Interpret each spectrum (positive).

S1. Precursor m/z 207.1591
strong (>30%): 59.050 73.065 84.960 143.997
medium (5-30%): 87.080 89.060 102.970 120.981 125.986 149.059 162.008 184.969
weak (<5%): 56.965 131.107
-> Fragments: 73.065 C4H9O+, 59.050 C3H7O+. C10H23O4+; most likely C10H22O4 as [M+H]+. No structure assigned. Much of the strong signal is not assigned to this ion. Elutes at 2.8 min.

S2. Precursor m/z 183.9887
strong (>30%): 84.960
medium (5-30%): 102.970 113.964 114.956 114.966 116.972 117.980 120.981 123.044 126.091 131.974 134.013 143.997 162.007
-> Reads as inorganic or metal-containing ion. Elutes at 1.0 min.

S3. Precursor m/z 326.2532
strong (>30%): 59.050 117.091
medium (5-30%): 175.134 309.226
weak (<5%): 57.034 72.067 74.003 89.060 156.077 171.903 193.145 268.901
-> Likely PPG (5), CC(O)COC(C)COC(C)COC(C)COC(C)CO (C15H32O6, [M+NH4]+). Likely class: Organooxygen compounds. Elutes at 3.4 min.
Candidates for C15H32O6 [M+NH4]+, with the chance of each: PPG (5), CC(O)COC(C)COC(C)COC(C)COC(C)CO: 0.70; OCCCOCCCOCCCOCCCOCCCO: 0.09; CC(O)COCC(C)OC(C)COCC(C)OC(C)CO: 0.03; something else: 0.18

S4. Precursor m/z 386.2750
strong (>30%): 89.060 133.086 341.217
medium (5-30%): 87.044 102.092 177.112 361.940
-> Precursor loses C2H7N to 341.217. Tentative composition C17H40NO8+. Elutes at 2.5 min.
Candidates for C17H36O8 [M+NH4]+, with the chance of each: CC(C)OCCOCCOCCOCCOCCOCCOCCO: 0.34; something else: 0.66

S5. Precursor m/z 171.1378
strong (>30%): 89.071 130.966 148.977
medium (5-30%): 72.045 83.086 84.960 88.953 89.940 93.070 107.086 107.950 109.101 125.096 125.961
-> Peaks explained: 125.096 C8H13O+, 107.086 C8H11+, 93.070 C7H9+, 83.086 C6H11+. Ion formula C10H19O2+; adduct and structure open. Much of the strong signal is not assigned to this ion. Elutes at 2.0 min.

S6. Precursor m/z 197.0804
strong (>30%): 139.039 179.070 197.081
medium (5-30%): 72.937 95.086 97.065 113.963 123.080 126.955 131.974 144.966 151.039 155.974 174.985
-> Precursor loses H2O to 179.070, C2H6O to 151.039, C2H2O3 to 123.080. Tentative composition C10H13O4+. Elutes at 2.3 min.

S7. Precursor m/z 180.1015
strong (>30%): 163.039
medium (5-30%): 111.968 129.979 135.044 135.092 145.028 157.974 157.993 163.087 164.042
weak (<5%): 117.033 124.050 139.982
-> Precursor loses C2H7N to 135.044. Small ions: 135.092 C8H11N2+. Elutes at 2.0 min.

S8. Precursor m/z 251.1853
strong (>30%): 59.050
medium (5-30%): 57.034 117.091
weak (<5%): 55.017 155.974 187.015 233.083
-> Fragments: 117.091 C6H13O2+, 59.050 C3H7O+, 57.034 C3H5O+. [M+H]+ of C12H26O5; best candidate, uncertain: Tetrapropylene glycol, CC(O)COC(C)COC(C)COC(C)CO. Likely class: Organooxygen compounds. Elutes at 2.8 min.
Candidates for C12H26O5 [M+H]+, with the chance of each: Tetrapropylene glycol, CC(O)COC(C)COC(C)COC(C)CO: 0.53; CC(O)COCC(C)OC(C)COCC(C)O: 0.07; 1-[2-[2-(2-hydroxypropoxy)propoxy]propoxy]propan-2-ol, CC(O)COCC(C)OCC(C)OCC(C)O: 0.06; 3-[3-[3-(3-hydroxypropoxy)propoxy]propoxy]propan-1-ol, OCCCOCCCOCCCOCCCO: 0.04; something else: 0.30

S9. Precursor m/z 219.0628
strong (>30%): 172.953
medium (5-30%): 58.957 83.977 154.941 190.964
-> Ion formula C10H12NaO4+; adduct and structure open. Another ion of the same compound would help confirm this. Much of the strong signal is not assigned to this ion. Elutes at 2.0 min.

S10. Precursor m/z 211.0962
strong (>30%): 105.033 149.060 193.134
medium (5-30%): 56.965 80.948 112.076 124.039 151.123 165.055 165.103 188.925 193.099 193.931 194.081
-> Precursor loses C2H6O to 165.055. Peaks explained: 149.060 C9H9O2+, 105.033 C7H5O+. C11H15O4+; most likely C11H14O4 as [M+H]+. No structure assigned. Elutes at 1.4 min.
Candidates for C11H14O4 [M+H]+, with the chance of each: 2-(2-Hydroxyethoxy)ethyl benzoate, O=C(OCCOCCO)c1ccccc1: 0.39; something else: 0.61

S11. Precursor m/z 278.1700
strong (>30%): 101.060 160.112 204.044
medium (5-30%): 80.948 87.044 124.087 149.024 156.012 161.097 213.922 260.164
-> Small ions: 160.112 C11H14N+, 124.087 C6H10N3+, 101.060 C5H9O2+, 87.044 C4H7O2+. Elutes at 3.2 min.

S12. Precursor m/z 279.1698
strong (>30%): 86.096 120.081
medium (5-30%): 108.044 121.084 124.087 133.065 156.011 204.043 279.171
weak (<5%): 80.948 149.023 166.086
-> [M+H]+ of C15H22N2O3; a weak lead is H-Leu-Phe-OH, CC(C)CC(N)C(=O)NC(Cc1ccccc1)C(=O)O or something close to it. Likely class: Carboxylic acids and derivatives. Elutes at 2.6 min.
Candidates for C15H22N2O3 [M+H]+, with the chance of each: H-Leu-Phe-OH, CC(C)CC(N)C(=O)NC(Cc1ccccc1)C(=O)O: 0.10; H-Phe-Leu-OH, CC(C)CC(NC(=O)C(N)Cc1ccccc1)C(=O)O: 0.06; H-Ile-Phe, CCC(C)C(N)C(=O)NC(Cc1ccccc1)C(=O)O: 0.05; something else: 0.79

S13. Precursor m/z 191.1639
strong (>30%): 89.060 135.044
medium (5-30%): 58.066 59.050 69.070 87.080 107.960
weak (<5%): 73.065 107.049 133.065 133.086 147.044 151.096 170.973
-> Small ions: 89.060 C4H9O2+, 87.080 C5H11O+, 59.050 C3H7O+. Possible markers: 89.060 (polyethylene glycol unit). Elutes at 2.5 min.

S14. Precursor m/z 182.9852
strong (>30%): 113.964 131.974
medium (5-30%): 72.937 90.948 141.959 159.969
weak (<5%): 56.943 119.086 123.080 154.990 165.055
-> Reads as inorganic or metal-containing ion. Elutes at 3.1 min.

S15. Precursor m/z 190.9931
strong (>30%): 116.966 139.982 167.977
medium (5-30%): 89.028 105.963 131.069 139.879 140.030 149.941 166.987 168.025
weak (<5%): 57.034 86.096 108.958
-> Reads as inorganic or metal-containing ion. Elutes at 3.1 min.

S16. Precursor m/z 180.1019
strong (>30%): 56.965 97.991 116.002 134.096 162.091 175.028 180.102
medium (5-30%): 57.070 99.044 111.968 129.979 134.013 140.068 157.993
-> Precursor loses H2O to 162.091, CH2O2 to 134.096. C10H14NO2+; most likely C10H13NO2 as [M+H]+. No structure assigned. Much of the strong signal is not assigned to this ion. Elutes at 3.3 min.

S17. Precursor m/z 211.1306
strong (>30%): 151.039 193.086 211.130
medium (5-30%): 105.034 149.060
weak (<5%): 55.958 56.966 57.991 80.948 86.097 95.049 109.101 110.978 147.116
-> Ion formula C10H20NaO3+; adduct and structure open. Another ion of the same compound would help confirm this. Elutes at 2.7 min.

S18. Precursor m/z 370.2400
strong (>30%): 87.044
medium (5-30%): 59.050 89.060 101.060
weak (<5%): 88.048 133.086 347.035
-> Small ions: 101.060 C5H9O2+, 89.060 C4H9O2+, 87.044 C4H7O2+, 59.050 C3H7O+. Ranked ion formulas (unconfirmed): C20H36NO3S+ 0.27. Elutes at 3.2 min.

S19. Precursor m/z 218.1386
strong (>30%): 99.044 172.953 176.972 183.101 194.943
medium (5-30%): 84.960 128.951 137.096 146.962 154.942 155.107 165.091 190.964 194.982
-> Precursor loses H2O + NH3 to 183.101. Ion formula C10H20NO4+; adduct and structure open. A better scan would help confirm this. Much of the strong signal is not assigned to this ion. Elutes at 1.2 min.

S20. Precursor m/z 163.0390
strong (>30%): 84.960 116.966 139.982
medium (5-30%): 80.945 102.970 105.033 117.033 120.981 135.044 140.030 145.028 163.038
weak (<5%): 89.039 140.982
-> Precursor loses H2O to 145.028, CO to 135.044. Tentative composition C9H7O3+. Much of the strong signal is not assigned to this ion. Elutes at 2.0 min.

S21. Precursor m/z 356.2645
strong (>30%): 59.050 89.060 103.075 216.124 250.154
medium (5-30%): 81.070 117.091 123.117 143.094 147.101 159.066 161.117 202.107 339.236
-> Ion formula C16H38NO7+; adduct and structure open. Likely class: Organooxygen compounds. A better scan would help confirm this. Elutes at 3.1 min.

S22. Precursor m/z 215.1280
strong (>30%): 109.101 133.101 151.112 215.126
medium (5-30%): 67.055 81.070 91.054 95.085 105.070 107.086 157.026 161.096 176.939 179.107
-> Precursor loses 2 H2O to 179.107, 3 H2O to 161.096, CH2O2 + H2O to 151.112. Main product ions: 161.096 C11H13O+, 151.112 C10H15O+, 133.101 C10H13+, 109.101 C8H13+, 105.070 C8H9+, 91.054 C7H7+. A weak lead: FA 11:2;O2, C11H18O4, [M+H]+. Elutes at 3.2 min.

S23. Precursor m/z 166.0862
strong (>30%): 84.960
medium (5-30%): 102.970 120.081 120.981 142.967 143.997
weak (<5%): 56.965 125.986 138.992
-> Ion formula C9H12NO2+; adduct and structure open. Much of the strong signal is not assigned to this ion. Elutes at 1.6 min.

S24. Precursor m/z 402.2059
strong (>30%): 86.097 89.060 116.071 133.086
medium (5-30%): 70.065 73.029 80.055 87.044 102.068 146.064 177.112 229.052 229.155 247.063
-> C18H32N3O5S+; most likely C18H31N3O5S as [M+H]+. No structure assigned. Likely class: Carboxylic acids and derivatives. A better scan would help confirm this. Elutes at 3.3 min.
Candidates for C18H31N3O5S [M+H]+, with the chance of each: CCC(C)C(NC(=O)C(CCSC)NC(C)=O)C(=O)N1CCCC1C(=O)O (in silico): 0.18; something else: 0.82

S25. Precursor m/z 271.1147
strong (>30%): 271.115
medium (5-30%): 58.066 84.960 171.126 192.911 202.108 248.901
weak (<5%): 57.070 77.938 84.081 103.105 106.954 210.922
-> Reads as inorganic or metal-containing ion. A better scan would help confirm this. Elutes at 2.4 min.

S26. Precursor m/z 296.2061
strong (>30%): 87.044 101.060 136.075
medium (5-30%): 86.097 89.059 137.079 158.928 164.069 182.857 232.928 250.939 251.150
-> Small ions: 89.059 C4H9O2+, 87.044 C4H7O2+, 86.097 C5H12N+. Ranked ion formulas (unconfirmed): C13H30NO6+ 0.41. Elutes at 2.4 min.

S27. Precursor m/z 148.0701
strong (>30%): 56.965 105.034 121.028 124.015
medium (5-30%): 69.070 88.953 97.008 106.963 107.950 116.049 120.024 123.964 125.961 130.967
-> Unknown. Elutes at 3.3 min.

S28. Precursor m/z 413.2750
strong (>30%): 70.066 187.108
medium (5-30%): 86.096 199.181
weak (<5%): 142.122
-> Fragment formulas: 199.181 C11H23N2O+, 187.108 C8H15N2O3+, 86.096 C5H12N+, 70.066 C4H8N+. [M+H]+ of C20H36N4O5; a weak lead is CCC(C)C(NC(=O)C(N)CC(C)C)C(=O)N1CCCC1C(=O)NC(C)C(=O)O or something close to it. Likely class: Polypeptides. Elutes at 2.1 min.
Candidates for C20H36N4O5 [M+H]+, with the chance of each: CCC(C)C(NC(=O)C(N)CC(C)C)C(=O)N1CCCC1C(=O)NC(C)C(=O)O: 0.18; CCC(C)C(N)C(=O)NC(C(=O)N1CCCC1C(=O)NC(C)C(=O)O)C(C)CC (in silico): 0.06; something else: 0.76

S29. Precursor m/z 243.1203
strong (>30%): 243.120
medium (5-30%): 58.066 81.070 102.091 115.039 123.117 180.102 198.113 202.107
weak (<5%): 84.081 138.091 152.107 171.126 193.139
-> Small ions: 152.107 C9H14NO+, 138.091 C8H12NO+, 102.091 C5H12NO+, 84.081 C5H10N+, 81.070 C6H9+, 58.066 C3H8N+. Elutes at 2.6 min.

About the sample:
Sample origin: Homo sapiens
Instrument: Q Exactive
Preparation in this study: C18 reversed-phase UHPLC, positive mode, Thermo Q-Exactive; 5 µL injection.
This injection: method: C18 reversed-phase, positive mode, Q Exactive; time: 10:00
Project: SEED - - part 1 Jan 2018
Repository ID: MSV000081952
